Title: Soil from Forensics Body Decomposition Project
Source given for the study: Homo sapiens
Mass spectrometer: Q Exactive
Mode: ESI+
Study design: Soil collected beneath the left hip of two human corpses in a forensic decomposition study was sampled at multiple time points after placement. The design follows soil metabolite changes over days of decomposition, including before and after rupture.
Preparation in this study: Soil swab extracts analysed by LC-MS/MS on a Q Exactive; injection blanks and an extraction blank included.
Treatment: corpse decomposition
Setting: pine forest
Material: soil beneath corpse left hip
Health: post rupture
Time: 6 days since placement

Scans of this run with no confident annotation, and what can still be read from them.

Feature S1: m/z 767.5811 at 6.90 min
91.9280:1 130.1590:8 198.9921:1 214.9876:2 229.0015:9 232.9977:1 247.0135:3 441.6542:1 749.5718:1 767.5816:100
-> Mass differences fit H2O to 749.5718. By mass alone: 130.1590 C8H20N+.

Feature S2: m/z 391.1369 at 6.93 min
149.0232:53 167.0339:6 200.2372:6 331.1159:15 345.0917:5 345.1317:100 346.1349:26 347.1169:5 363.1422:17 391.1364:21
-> Mass differences fit CO to 363.1422, CH2O2 to 345.1317, C2H4O2 to 331.1159.

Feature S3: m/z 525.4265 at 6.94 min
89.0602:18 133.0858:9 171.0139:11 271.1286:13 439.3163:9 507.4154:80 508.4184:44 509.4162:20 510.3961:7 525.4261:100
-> Mass differences fit H2O to 507.4154. By mass alone: 89.0602 C4H9O2+.

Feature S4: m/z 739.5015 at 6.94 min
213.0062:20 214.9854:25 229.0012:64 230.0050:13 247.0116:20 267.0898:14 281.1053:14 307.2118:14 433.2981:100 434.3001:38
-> Tentative formulas, best first: C40H72N2O8P+ (96% of fragment height).

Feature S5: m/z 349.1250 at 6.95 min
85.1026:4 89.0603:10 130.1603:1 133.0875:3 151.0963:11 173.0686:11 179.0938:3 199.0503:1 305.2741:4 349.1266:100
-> By mass alone: 89.0603 C4H9O2+.

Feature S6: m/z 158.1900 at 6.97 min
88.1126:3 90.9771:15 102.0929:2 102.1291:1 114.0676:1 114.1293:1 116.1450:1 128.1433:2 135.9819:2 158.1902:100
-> Best ion formula, uncertain: C10H24N+. This spectrum alone may not be enough to confirm it.

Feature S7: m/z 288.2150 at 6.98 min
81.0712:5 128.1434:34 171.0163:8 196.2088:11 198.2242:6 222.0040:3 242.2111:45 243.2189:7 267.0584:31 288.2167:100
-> Best ion formula, uncertain: C15H30NO4+. (p = 0.76)

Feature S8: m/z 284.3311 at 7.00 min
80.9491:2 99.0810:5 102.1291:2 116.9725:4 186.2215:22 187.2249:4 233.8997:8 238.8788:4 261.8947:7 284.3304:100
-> Best ion formula, uncertain: C19H42N+. A better scan would help confirm this.

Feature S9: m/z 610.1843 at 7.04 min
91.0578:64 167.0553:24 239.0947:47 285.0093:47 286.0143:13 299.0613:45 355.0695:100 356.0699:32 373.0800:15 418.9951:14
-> Reads as siloxane background ion. (p = 0.95)

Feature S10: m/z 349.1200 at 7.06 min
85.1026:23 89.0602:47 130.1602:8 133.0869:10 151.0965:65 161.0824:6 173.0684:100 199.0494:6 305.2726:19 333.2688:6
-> By mass alone: 133.0869 C6H13O3+, 130.1602 C8H20N+, 89.0602 C4H9O2+.

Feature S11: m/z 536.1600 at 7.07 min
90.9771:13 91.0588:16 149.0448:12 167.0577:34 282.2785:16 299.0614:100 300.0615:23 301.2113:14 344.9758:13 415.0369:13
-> Reads as siloxane background ion. (p = 0.95)

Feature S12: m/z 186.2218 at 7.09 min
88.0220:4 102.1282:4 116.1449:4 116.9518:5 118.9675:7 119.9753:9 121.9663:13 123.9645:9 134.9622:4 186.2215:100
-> Best ion formula, uncertain: C12H28N+. May be an in-source fragment.

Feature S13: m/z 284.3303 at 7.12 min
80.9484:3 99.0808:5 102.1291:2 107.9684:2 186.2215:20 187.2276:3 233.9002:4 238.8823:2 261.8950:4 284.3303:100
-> Best ion formula, uncertain: C19H42N+. A better scan would help confirm this. (p = 0.70)

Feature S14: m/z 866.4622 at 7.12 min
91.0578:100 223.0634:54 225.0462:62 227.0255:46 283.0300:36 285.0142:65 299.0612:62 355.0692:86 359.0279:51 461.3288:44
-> Reads as siloxane background ion. (p = 0.95)

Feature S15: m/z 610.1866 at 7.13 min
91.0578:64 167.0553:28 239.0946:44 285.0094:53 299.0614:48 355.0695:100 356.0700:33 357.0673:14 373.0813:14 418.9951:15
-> Reads as siloxane background ion. (p = 0.95)

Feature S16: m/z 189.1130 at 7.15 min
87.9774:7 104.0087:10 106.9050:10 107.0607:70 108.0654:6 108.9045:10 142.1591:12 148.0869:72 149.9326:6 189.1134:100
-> Ion formula C10H13N4+; adduct and structure open. A better scan would help confirm this. (p = 0.91)

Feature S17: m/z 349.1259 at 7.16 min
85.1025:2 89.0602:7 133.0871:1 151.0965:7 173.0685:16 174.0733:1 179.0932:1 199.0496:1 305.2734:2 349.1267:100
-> By mass alone: 133.0871 C6H13O3+, 89.0602 C4H9O2+.

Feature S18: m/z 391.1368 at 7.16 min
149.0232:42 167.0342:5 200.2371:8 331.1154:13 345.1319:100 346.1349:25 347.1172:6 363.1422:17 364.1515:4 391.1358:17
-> Mass differences fit CO to 363.1422, CH2O2 to 345.1319, C2H4O2 to 331.1154.

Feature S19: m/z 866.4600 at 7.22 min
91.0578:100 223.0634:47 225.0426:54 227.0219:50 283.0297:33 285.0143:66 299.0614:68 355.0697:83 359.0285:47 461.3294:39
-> Reads as siloxane background ion. (p = 0.95)

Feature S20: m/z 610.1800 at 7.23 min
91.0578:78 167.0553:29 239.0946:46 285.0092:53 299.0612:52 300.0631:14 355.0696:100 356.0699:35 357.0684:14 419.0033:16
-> Reads as siloxane background ion. (p = 0.95)

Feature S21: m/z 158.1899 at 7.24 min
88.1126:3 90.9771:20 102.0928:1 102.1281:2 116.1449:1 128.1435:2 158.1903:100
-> Best ion formula, uncertain: C10H24N+. This spectrum alone may not be enough to confirm it.

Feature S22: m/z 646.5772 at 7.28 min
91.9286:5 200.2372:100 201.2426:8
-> Tentative formulas, best first: C41H76NO4+ (53% of fragment height).

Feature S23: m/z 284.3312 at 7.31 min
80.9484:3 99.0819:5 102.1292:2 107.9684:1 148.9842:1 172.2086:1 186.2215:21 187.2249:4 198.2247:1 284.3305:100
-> Best ion formula, uncertain: C19H42N+. This spectrum alone may not be enough to confirm it. (p = 0.68)

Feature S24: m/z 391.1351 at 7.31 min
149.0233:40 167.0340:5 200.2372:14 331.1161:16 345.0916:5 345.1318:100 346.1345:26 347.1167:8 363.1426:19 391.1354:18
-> Mass differences fit CO to 363.1426, CH2O2 to 345.1318, C2H4O2 to 331.1161.

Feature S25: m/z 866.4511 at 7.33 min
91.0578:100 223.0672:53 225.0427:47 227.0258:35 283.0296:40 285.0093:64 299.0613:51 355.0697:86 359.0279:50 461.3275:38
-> Reads as siloxane background ion. (p = 0.95)

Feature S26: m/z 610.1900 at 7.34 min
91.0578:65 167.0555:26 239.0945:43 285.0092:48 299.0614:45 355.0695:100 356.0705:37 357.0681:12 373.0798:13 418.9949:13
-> Reads as siloxane background ion. (p = 0.95)

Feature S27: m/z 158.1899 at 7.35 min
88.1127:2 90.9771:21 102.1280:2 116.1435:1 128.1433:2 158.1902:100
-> Best ion formula, uncertain: C10H24N+. This spectrum alone may not be enough to confirm it.

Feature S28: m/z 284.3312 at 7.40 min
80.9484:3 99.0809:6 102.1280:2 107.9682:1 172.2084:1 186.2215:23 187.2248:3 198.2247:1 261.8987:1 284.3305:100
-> Best ion formula, uncertain: C19H42N+. This spectrum alone may not be enough to confirm it. (p = 0.68)

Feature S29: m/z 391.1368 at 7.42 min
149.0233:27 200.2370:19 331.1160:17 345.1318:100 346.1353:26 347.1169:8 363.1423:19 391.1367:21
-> Mass differences fit CO to 363.1423, CH2O2 to 345.1318, C2H4O2 to 331.1160.

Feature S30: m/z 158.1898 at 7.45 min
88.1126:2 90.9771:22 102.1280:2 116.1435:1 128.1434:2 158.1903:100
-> Best ion formula, uncertain: C10H24N+. This spectrum alone may not be enough to confirm it.
